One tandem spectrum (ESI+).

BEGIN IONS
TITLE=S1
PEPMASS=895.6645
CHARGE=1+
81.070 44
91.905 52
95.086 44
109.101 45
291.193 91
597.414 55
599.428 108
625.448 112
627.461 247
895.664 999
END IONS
By mass alone: 109.101 C8H13+, 95.086 C7H11+, 81.070 C6H9+. tR 671 s.

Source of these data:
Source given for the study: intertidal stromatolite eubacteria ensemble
Instrument: Q Exactive
Preparation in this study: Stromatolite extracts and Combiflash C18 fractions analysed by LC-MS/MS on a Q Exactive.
Setting: intertidal pool
Study: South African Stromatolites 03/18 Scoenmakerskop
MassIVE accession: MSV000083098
